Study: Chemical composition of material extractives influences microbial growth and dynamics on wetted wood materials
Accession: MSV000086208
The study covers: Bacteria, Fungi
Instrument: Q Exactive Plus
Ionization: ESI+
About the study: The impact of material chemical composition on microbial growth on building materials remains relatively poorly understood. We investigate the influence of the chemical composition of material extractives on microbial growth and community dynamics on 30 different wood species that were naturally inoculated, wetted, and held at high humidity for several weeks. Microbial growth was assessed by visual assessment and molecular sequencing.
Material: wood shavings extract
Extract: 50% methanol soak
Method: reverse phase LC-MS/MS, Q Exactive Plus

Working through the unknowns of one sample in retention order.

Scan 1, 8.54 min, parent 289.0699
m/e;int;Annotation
91.054;9;C7H7+
105.033;9;C7H5O+
107.049;21;C7H7O+
119.086;36;
123.044;8;C7H7O2+
135.080;9;
153.055;6;C8H9O3+
155.034;11;C7H7O4+
181.064;11;C13H9O+
182.068;25;
199.074;8;C13H11O2+ (C2H2O4 lost)
210.063;41;
211.075;10;C14H11O2+ (CH2O4 lost)
214.095;46;
215.070;25;C13H11O3+ (C2H2O3 lost)
227.069;10;C14H11O3+ (CH2O3 lost)
229.049;10;C13H9O4+ (C2H4O2 lost)
242.088;33;
243.065;100;C14H11O4+ (CH2O2 lost)
243.090;9;
271.060;32;C15H11O5+ (H2O lost)
289.070;33;C15H13O6+ precursor
-> Tentative composition C15H13O6+.

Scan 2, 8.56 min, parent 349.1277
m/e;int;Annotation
65.039;7;C5H5+
77.023;2;
93.033;13;C6H5O+
111.044;13;C6H7O2+
125.060;68;C7H9O2+
137.060;9;C8H9O2+
145.066;2;
147.044;6;C9H7O2+
153.055;100;C8H9O3+
154.058;3;
181.050;6;C9H9O4+
-> Likely formula C18H20O7 ([M+H]+, ion C18H21O7+).
Chance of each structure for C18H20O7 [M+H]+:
  17% COc1cc(C(O)C(CO)Oc2ccc(C=O)cc2OC)ccc1O
  5% COc1cc(C2Oc3cc(CO)cc(OC)c3OC2CO)ccc1O
  78% none of these

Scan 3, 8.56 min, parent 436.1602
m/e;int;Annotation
51.966;5;
67.091;6;
69.033;12;C4H5O+
84.086;7;
85.028;56;C4H5O2+
97.029;27;C5H5O2+
107.049;88;C7H7O+
115.054;6;C9H7+
119.049;43;C8H7O+
123.044;100;C7H7O2+
135.044;39;C8H7O2+
138.964;7;
147.044;16;C9H7O2+
157.084;33;
163.039;14;C9H7O3+
167.071;8;C9H11O3+
177.054;7;C10H9O3+
205.161;8;
229.086;60;C14H13O3+
239.070;12;C15H11O3+
241.086;16;C15H13O3+
257.081;23;C15H13O4+
-> Likely formula C21H22O9 ([M+NH4]+, ion C21H26NO9+).
Chance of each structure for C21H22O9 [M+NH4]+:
  8% OCC1OC2OC3C(c4ccc(O)cc4)Oc4cc(O)ccc4C3OC2C(O)C1O (in silico)
  8% dihydrodaidzin, O=C1c2ccc(OC3OC(CO)C(O)C(O)C3O)cc2OCC1c1ccc(O)cc1
  84% none of these

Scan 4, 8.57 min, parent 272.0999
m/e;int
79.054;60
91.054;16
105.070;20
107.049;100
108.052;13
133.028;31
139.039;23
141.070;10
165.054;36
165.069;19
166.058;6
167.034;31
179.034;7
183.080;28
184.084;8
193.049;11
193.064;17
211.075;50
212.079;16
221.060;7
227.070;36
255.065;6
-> Likely calcium adduct ion: CaC14H18NO2+.

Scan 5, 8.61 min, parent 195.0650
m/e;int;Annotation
81.033;48;C5H5O+
85.945;7;
89.059;18;
103.054;16;C8H7+ (C2H4O4 lost)
107.049;29;C7H7O+ (C3H4O3 lost)
109.029;13;C6H5O2+ (C4H6O2 lost)
109.959;13;
113.940;10;
113.963;44;
121.028;7;C7H5O2+ (C3H6O2 lost)
121.065;8;C8H9O+ (C2H2O3 lost)
126.972;7;
131.049;8;C9H7O+ (CH2O2 + H2O lost)
135.044;18;C8H7O2+ (C2H4O2 lost)
149.059;19;C9H9O2+ (CH2O2 lost)
153.054;25;C8H9O3+ (C2H2O lost)
163.039;26;C9H7O3+ (CH4O lost)
163.075;46;
167.071;11;C9H11O3+ (CO lost)
177.055;64;C10H9O3+ (H2O lost)
177.090;13;
195.065;100;C10H11O4+ precursor
-> Likely formula C10H10O4 ([M+H]+, ion C10H11O4+).

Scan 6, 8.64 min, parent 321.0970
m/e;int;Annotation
97.028;10;C5H5O2+
105.033;10;C7H5O+
121.028;36;C7H5O2+
123.044;9;C7H7O2+
137.059;15;C8H9O2+
149.024;9;C8H5O3+
149.059;14;C9H9O2+
153.055;8;C8H9O3+
167.034;35;C8H7O4+
175.988;9;
197.059;35;C13H9O2+
199.075;14;C13H11O2+
213.055;10;C13H9O3+
215.071;8;C13H11O3+
225.055;53;C14H9O3+ (C2H8O4 lost)
225.998;8;
226.059;10;
229.086;100;C14H13O3+ (C2H4O4 lost)
242.056;19;
247.095;9;C14H15O4+ (C2H2O3 lost)
257.081;56;C15H13O4+ (CH2O2 + H2O lost)
275.093;11;C15H15O5+ (CH2O2 lost)
-> Likely formula C16H16O7 ([M+H]+, ion C16H17O7+).

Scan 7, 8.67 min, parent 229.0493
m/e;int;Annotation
55.935;3;
73.945;3;
81.070;3;
87.006;2;
101.965;2;
105.935;4;
113.964;2;
128.951;3;
135.044;3;
141.958;3;
145.929;18;
149.059;4;
155.049;2;
163.940;22;
167.070;3;
168.073;2;
183.044;100;C12H7O2+ (CH2O2 lost)
184.047;7;
189.021;2;
201.855;2;
229.050;4;C13H9O4+ precursor
-> Tentative composition C13H9O4+.

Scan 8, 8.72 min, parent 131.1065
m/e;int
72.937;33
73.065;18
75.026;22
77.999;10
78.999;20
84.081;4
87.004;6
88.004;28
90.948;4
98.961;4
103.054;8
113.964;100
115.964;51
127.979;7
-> Likely formula C7H14O2 ([M+H]+, ion C7H15O2+). Some main peaks are unassigned, so the spectrum may be mixed.

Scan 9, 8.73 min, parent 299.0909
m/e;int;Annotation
91.054;7;C7H7+
107.049;2;C7H7O+
119.049;2;C8H7O+
123.044;2;C7H7O2+
147.044;3;C9H7O2+
163.038;4;C9H7O3+
175.039;7;C10H7O3+
193.050;8;C10H9O4+
207.065;18;C11H11O4+ (C6H4O lost)
210.052;36;
211.056;2;
211.075;5;C14H11O2+ (C3H4O3 lost)
223.059;5;C11H11O5+ (C6H4 lost)
224.071;2;
225.075;8;
239.070;7;C15H11O3+ (C2H4O2 lost)
256.073;2;
267.064;5;C16H11O4+ (CH4O lost)
271.059;1;C15H11O5+ (C2H4 lost)
271.096;2;C16H15O4+ (CO lost)
284.067;15;
299.090;100;C17H15O5+ precursor
-> Tentative composition C17H15O5+.

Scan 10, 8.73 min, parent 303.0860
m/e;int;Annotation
69.070;3;
111.117;5;
121.028;3;
131.049;4;C9H7O+
137.060;100;C8H9O2+
138.063;4;
147.044;3;
149.059;9;C9H9O2+
153.054;9;C8H9O3+
167.070;10;C9H11O3+
193.085;6;
197.060;8;C13H9O2+
213.055;3;
213.091;3;
225.055;12;C14H9O3+ (C2H6O3 lost)
229.086;17;C14H13O3+ (C2H2O3 lost)
241.085;3;
242.057;3;
243.064;7;C14H11O4+ (C2H4O2 lost)
257.081;10;C15H13O4+ (CH2O2 lost)
271.061;9;C15H11O5+ (CH4O lost)
285.075;6;C16H13O5+ (H2O lost)
-> Likely formula C16H14O6 ([M+H]+, ion C16H15O6+).
Chance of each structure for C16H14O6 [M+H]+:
  15% 2,3',6-Trihydroxy-4'-methoxybenzylcoumaranone, COc1ccc(CC2(O)Oc3cc(O)ccc3C2=O)cc1O
  85% none of these

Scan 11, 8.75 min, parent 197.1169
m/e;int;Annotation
81.070;14;C6H9+
91.054;12;C7H7+
93.070;12;C7H9+
95.085;16;C7H11+
107.086;25;C8H11+ (C3H6O3 lost)
109.065;13;C7H9O+ (C4H8O2 lost)
113.964;46;
115.964;14;
121.028;15;
123.044;21;C7H7O2+ (C4H10O lost)
125.059;27;C7H9O2+ (C4H8O lost)
133.101;25;C10H13+ (CH2O2 + H2O lost)
135.117;61;C10H15+ (CH2O3 lost)
137.060;32;C8H9O2+ (C3H8O lost)
140.046;54;
151.039;98;
155.070;81;C8H11O3+ (C3H6 lost)
161.096;23;C11H13O+ (2 H2O lost)
167.070;26;C9H11O3+ (C2H6 lost)
179.070;31;
179.106;100;C11H15O2+ (H2O lost)
197.117;95;C11H17O3+ precursor
-> Tentative composition C11H17O3+.

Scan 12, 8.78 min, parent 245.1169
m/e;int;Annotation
67.054;12;C5H7+
105.033;33;C7H5O+
117.070;12;C9H9+
123.044;32;C7H7O2+
131.049;28;C9H7O+
147.044;13;C9H7O2+ (C6H10O lost)
149.060;34;C9H9O2+ (C6H8O lost)
157.065;12;C11H9O+ (C4H8O2 lost)
161.060;17;C10H9O2+ (C5H8O lost)
166.077;30;
173.059;14;C11H9O2+ (C4H8O lost)
181.065;13;C13H9O+ (C2H8O2 lost)
181.101;89;C14H13+ (CH2O2 + H2O lost)
185.059;29;C12H9O2+ (C3H8O lost)
194.072;19;
198.067;18;
199.075;12;C13H11O2+ (C2H6O lost)
209.096;100;C15H13O+ (2 H2O lost)
210.099;12;
212.083;33;
213.055;12;
227.106;30;C15H15O2+ (H2O lost)
-> Tentative composition C15H17O3+.

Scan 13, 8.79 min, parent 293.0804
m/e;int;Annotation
97.028;5;C5H5O2+
98.975;7;
110.975;7;
115.039;8;C5H7O3+
124.990;2;
129.018;7;C5H5O4+
133.064;7;C9H9O+
147.044;5;C9H7O2+
149.059;14;C9H9O2+
154.061;2;
157.049;36;C7H9O4+
161.059;20;C10H9O2+
173.060;8;C11H9O2+
185.044;2;
191.002;4;
193.085;2;
209.011;2;
215.069;5;
245.055;5;C15H10NaO2+ (CH4O2 lost)
252.066;4;
261.069;2;
293.080;100;C16H14NaO4+ precursor
-> Tentative composition C16H14NaO4+. Another ion of the same compound would help confirm this.

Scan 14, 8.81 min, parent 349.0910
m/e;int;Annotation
65.039;3;
77.023;4;C2H5O3+
111.044;18;C6H7O2+
125.060;34;C7H9O2+
130.130;4;
131.050;4;C9H7O+
137.023;35;C7H5O3+
137.059;17;C8H9O2+
139.039;23;C7H7O3+
149.059;4;
151.039;92;C8H7O3+
153.054;51;C8H9O3+
167.033;52;C8H7O4+
167.070;19;C9H11O3+
179.071;14;C10H11O3+
181.050;88;C9H9O4+
207.065;100;C11H11O4+
271.098;6;C16H15O4+ (CH2O4 lost)
272.274;4;
287.093;5;C16H15O5+ (CH2O3 lost)
320.670;4;
-> Tentative composition C17H17O8+. This scan alone may not settle the call.

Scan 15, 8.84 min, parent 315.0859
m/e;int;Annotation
91.054;76;C7H7+
92.057;45;
105.034;14;C7H5O+
107.049;29;C7H7O+
117.070;15;C9H9+
149.024;43;C8H5O3+
149.060;57;C9H9O2+
150.027;13;
153.018;26;C7H5O4+
153.054;44;C8H9O3+
181.049;57;C9H9O4+
193.049;23;C10H9O4+
227.070;22;C14H11O3+ (C3H4O3 lost)
237.039;26;C11H9O6+ (C6H6 lost)
247.025;14;C12H7O6+ (C5H8 lost)
255.065;28;C15H11O4+ (C2H4O2 lost)
259.096;29;C15H15O4+ (C2O2 lost)
272.068;31;
285.075;26;C16H13O5+ (CH2O lost)
287.091;40;C16H15O5+ (CO lost)
300.061;14;
315.086;100;C17H15O6+ precursor
-> Tentative composition C17H15O6+.

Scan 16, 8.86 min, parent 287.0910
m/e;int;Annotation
91.054;19;C7H7+
105.033;18;C7H5O+
153.070;6;C12H9+
167.034;10;C8H7O4+
181.065;40;C13H9O+
209.059;77;C14H9O2+ (C2H6O3 lost)
210.064;8;
213.091;97;C14H13O2+ (C2H2O3 lost)
214.094;7;
225.054;18;C14H9O3+ (C2H6O2 lost)
226.061;13;
227.070;58;C14H11O3+ (C2H4O2 lost)
228.074;5;
237.054;5;C15H9O3+ (CH6O2 lost)
241.086;100;C15H13O3+ (CH2O2 lost)
242.089;10;
254.053;6;
256.072;7;
257.080;20;C15H13O4+ (CH2O lost)
259.096;5;C15H15O4+ (CO lost)
269.081;10;C16H13O4+ (H2O lost)
287.091;26;C16H15O5+ precursor
-> [M+H]+ of C16H14O5; a weak lead is 7-Hydroxy-6-methoxydihydroflavonol, COc1cc2c(cc1O)OC(c1ccccc1)C(O)C2=O or something close to it.

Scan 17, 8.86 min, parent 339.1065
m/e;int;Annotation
91.054;4;
97.028;99;C5H5O2+
119.049;18;C8H7O+
131.049;7;C9H7O+
133.065;4;
147.044;25;C9H7O2+
149.024;7;C8H5O3+
167.034;4;
167.070;29;C9H11O3+
175.039;67;C10H7O3+
187.076;6;C12H11O2+
197.060;5;C13H9O2+
207.065;100;C11H11O4+
208.068;5;
213.093;4;
215.070;7;C13H11O3+
219.066;5;C12H11O4+
225.056;4;
229.085;11;C14H13O3+
232.969;4;
257.082;5;C15H13O4+ (CH6O4 lost)
273.113;7;
-> Likely formula C16H18O8 ([M+H]+, ion C16H19O8+).
Chance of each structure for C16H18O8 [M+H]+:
  11% COc1cc(C=CC(=O)OCC2OC(=O)CC2O)cc(OC)c1O (in silico)
  89% none of these

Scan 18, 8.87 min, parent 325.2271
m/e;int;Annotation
59.049;19;C3H7O+
84.081;4;
85.028;5;
86.096;100;C5H12N+
91.054;67;C7H7+ benzyl/tropylium
93.070;13;C7H9+
95.086;4;C7H11+
97.972;3;
107.085;17;C8H11+
119.086;5;C9H11+
121.101;13;C9H13+
131.086;4;
135.117;17;C10H15+
157.102;5;C12H13+
159.117;4;
171.845;3;
175.149;6;C13H19+
175.966;3;
185.133;3;
233.164;55;C14H21N2O+ (C7H8 lost)
296.847;4;
325.226;6;C21H29N2O+ precursor
-> [M]+ of C21H29N2O, probably Denatonium, CC[N+](CC)(CC(=O)Nc1c(C)cccc1C)Cc1ccccc1. Likely class: Carboxylic acids and derivatives.
Chance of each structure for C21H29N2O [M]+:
  86% Denatonium, CC[N+](CC)(CC(=O)Nc1c(C)cccc1C)Cc1ccccc1
  14% none of these

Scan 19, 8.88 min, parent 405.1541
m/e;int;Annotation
85.028;3;
105.070;6;C8H9+
107.049;9;C7H7O+
123.044;13;C7H7O2+
133.065;100;C9H9O+
134.068;4;
137.060;3;
147.044;36;C9H7O2+
149.060;4;C9H9O2+
161.059;4;
165.055;18;C9H9O3+
173.060;4;
189.055;16;C11H9O3+
201.055;3;
203.070;3;
215.070;3;
219.065;10;C12H11O4+
231.065;7;C13H11O4+
255.101;12;C16H15O3+
267.102;4;
279.101;20;C18H15O3+
309.111;11;C19H17O4+ (C2H8O4 lost)
-> Tentative composition C21H25O8+.

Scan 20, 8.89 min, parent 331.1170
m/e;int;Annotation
91.054;58;C7H7+
92.057;5;
98.984;35;
119.049;5;C8H7O+
137.060;100;C8H9O2+
149.023;44;C8H5O3+
149.060;40;C9H9O2+
151.038;5;C8H7O3+
181.049;19;C9H9O4+
188.961;5;
207.066;8;C11H11O4+
223.061;6;C11H11O5+
225.090;9;C15H13O2+
237.039;18;C11H9O6+ (C7H10 lost)
241.086;6;C15H13O3+ (C3H6O3 lost)
243.065;5;C14H11O4+ (C4H8O2 lost)
253.086;10;C16H13O3+ (C2H6O3 lost)
257.080;6;C15H13O4+ (C3H6O2 lost)
271.061;7;C15H11O5+ (C3H8O lost)
283.045;6;
285.076;7;C16H13O5+ (C2H6O lost)
331.118;6;C18H19O6+ precursor
-> Likely formula C18H18O6 ([M+H]+, ion C18H19O6+).

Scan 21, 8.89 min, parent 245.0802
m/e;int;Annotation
91.054;10;C7H7+
105.033;100;C7H5O+
117.071;11;C9H9+
123.044;37;C7H7O2+
131.049;16;C9H7O+
149.059;35;C9H9O2+ (C5H4O2 lost)
157.065;10;C11H9O+ (C3H4O3 lost)
161.060;13;C10H9O2+ (C4H4O2 lost)
166.078;29;
167.034;25;C8H7O4+ (C6H6 lost)
172.028;25;
173.060;12;C11H9O2+ (C3H4O2 lost)
181.065;12;C13H9O+ (CH2O2 + H2O lost)
181.101;83;
185.059;35;C12H9O2+ (C2H4O2 lost)
199.075;29;C13H11O2+ (CH2O2 lost)
209.096;90;
212.082;49;
213.055;16;C13H9O3+ (CH4O lost)
227.070;12;C14H11O3+ (H2O lost)
227.105;46;
245.080;63;C14H13O4+ precursor
-> Tentative composition C14H13O4+.

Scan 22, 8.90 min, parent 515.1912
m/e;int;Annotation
55.041;3;
72.939;3;
77.107;3;
79.045;3;
80.049;3;
88.998;3;
97.028;5;C5H5O2+
114.013;4;
131.049;4;
137.060;30;C8H9O2+
147.044;5;C9H7O2+
149.060;29;C9H9O2+
151.039;74;C8H7O3+
151.074;6;C9H11O2+
167.070;7;C9H11O3+
177.054;100;C10H9O3+
211.074;5;C14H11O2+
239.069;5;C15H11O3+
241.085;19;C15H13O3+
271.096;29;C16H15O4+
273.112;26;C16H17O4+
-> Tentative composition C27H31O10+.
